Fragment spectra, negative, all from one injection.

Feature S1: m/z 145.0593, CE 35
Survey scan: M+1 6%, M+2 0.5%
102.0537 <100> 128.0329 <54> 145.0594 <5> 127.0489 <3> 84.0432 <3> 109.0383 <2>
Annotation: Losses from the precursor: NH3 to 128.0329, HNCO to 102.0537. RT = 551 s

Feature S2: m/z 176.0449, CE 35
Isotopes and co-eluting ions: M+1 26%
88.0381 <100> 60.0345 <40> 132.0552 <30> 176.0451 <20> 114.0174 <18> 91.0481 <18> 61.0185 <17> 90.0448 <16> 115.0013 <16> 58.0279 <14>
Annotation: Losses from the precursor: CO2 to 132.0552, C3H2O3 to 90.0448. RT = 248 s

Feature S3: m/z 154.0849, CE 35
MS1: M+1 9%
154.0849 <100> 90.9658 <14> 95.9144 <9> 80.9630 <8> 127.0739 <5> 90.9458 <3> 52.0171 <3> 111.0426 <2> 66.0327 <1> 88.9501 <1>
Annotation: Losses from the precursor: HCN to 127.0739. RT = 240 s

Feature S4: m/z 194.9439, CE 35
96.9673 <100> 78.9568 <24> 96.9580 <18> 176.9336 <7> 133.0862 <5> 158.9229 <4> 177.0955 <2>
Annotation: Reads as inorganic or metal-containing ion. (p = 0.80). RT = 727 s

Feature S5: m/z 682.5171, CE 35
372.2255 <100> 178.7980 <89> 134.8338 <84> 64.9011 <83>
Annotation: Reads as inorganic or metal-containing ion. (p = 0.65). RT = 8 s

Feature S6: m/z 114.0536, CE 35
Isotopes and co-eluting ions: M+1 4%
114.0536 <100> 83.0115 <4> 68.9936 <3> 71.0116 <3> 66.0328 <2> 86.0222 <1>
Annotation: Losses from the precursor: C2H4 to 86.0222, CH5N to 83.0115. RT = 416 s

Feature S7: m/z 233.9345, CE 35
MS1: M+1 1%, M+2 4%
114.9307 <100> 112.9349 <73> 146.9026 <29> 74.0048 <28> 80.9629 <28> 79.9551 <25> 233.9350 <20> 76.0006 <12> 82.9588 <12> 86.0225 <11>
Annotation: Reads as inorganic or metal-containing ion. (p = 0.80). RT = 674 s

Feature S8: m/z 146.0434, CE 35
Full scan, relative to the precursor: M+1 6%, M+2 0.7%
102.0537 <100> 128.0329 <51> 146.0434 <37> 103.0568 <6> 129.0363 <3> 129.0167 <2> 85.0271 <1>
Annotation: Losses from the precursor: H2O to 128.0329, CO2 to 102.0537. RT = 361 s

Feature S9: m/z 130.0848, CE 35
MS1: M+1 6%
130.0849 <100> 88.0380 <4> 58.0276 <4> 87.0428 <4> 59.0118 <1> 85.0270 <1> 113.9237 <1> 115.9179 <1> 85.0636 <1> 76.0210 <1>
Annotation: Losses from the precursor: C3H6 to 88.0380, CH3NO to 85.0636, C2H7N to 85.0270. RT = 351 s

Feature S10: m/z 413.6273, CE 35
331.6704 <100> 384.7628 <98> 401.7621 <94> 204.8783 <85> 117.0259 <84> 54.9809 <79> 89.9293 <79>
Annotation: Reads as inorganic or metal-containing ion. (p = 0.65). RT = 19 s

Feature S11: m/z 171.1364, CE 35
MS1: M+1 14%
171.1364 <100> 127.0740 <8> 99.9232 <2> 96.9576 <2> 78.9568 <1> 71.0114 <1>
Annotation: No confident match or formula. RT = 740 s

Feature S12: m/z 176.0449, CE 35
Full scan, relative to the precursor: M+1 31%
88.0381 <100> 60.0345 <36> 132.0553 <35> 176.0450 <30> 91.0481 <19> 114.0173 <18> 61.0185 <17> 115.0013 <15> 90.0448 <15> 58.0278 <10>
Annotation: Losses from the precursor: CO2 to 132.0553, C3H2O3 to 90.0448. RT = 597 s

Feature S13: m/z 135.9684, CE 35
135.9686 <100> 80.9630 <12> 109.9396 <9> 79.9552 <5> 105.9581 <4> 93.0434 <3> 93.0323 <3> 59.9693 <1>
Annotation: Reads as inorganic or metal-containing ion. (p = 0.65). RT = 223 s

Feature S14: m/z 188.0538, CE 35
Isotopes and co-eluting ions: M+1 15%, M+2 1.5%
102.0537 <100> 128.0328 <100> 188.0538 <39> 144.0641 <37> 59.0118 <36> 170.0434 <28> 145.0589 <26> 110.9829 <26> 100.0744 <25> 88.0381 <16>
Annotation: Losses from the precursor: CO2 to 144.0641, C2H4O2 to 128.0328, C3H2O3 to 102.0537, C5H7NO3 to 59.0118. RT = 132 s

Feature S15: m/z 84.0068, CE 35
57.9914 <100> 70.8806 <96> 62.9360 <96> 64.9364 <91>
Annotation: Reads as inorganic or metal-containing ion. (p = 0.65). RT = 860 s

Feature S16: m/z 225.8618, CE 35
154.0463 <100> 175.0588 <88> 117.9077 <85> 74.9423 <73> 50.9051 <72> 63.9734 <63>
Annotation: Reads as inorganic or metal-containing ion. (p = 0.65). RT = 13 s

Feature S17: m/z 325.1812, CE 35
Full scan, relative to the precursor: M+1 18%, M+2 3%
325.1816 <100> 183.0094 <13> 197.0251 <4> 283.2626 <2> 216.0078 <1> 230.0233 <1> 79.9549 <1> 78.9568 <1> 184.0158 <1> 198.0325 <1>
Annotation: Tentative formulas, best first: C21H25O3-, score 0.89. If right, neutral C21H26O3, [M-H]-. RT = 108 s

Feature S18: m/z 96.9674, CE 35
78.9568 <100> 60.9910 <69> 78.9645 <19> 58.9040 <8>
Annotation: Reads as inorganic or metal-containing ion. (p = 0.80). RT = 218 s

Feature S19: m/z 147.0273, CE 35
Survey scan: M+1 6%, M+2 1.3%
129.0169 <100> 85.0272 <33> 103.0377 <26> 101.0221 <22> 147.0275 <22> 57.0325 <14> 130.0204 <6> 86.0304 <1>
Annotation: Losses from the precursor: H2O to 129.0169, CO2 to 103.0377, CH2O2 to 101.0221. RT = 635 s

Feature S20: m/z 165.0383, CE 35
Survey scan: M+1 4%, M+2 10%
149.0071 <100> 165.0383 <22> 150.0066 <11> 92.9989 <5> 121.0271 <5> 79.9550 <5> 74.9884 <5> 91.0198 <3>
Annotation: Tentative formulas, best first: C9H9OS-, score 0.41. RT = 904 s

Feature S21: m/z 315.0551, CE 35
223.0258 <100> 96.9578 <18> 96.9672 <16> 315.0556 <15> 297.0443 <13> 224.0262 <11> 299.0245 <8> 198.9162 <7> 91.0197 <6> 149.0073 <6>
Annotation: Losses from the precursor: H2O to 297.0443. Tentative formulas, best first: C14H11N4O3S-, score 0.28. RT = 800 s

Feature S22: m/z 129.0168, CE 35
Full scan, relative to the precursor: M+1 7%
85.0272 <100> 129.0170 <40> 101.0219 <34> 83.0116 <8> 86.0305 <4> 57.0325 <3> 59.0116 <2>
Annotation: Losses from the precursor: CO to 101.0219, CO2 to 85.0272. RT = 632 s

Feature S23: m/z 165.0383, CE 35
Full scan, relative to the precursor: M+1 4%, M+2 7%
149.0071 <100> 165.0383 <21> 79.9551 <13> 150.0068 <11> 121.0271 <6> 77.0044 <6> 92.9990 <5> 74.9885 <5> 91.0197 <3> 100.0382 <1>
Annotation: Tentative formulas, best first: C9H9OS-, score 0.30. RT = 418 s

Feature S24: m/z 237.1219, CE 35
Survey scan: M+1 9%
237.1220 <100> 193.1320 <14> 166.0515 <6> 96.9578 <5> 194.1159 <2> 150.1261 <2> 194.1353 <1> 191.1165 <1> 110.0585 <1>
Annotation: Losses from the precursor: HNCO to 194.1159, CO2 to 193.1320. RT = 237 s

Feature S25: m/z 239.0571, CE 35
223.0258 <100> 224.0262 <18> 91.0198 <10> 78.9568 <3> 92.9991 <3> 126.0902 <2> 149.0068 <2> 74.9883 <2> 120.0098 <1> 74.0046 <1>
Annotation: Tentative formulas, best first: C12H7N4O2-, score 0.38. RT = 874 s

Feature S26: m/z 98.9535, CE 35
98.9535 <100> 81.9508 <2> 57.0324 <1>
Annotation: Reads as inorganic or metal-containing ion. This scan alone may not settle the call. (p = 0.78). RT = 760 s

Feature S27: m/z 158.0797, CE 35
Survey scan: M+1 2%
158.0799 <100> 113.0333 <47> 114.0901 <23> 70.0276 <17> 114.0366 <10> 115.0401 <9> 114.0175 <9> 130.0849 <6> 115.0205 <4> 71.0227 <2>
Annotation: Losses from the precursor: CO to 130.0849, CO2 to 114.0901. RT = 313 s

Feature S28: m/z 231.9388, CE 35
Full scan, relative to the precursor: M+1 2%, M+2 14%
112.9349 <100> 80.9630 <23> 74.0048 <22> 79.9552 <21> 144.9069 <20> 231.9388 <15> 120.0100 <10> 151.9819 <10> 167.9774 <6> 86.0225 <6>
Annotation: Reads as inorganic or metal-containing ion. (p = 0.80). RT = 674 s

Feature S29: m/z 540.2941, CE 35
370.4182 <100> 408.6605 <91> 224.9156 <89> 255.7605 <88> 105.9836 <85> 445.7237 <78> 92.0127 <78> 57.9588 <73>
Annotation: Ion formula probably C24H47NO10P-. Much of the strong signal is not assigned to this ion. RT = 4 s

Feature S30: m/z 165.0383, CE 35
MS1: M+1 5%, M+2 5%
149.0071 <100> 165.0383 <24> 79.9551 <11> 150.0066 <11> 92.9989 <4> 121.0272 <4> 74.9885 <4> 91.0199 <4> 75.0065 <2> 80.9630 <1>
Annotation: Tentative formulas, best first: C9H9OS-, score 0.41. RT = 495 s

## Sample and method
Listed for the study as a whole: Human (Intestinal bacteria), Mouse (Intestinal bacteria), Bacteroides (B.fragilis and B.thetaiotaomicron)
MS platform: Thermo Q-Exactive HF
Material: microbial cells
Treatment: 13C-labelled inulin tracer
Time: 24 h
Method: HILIC-HRMS
Dataset: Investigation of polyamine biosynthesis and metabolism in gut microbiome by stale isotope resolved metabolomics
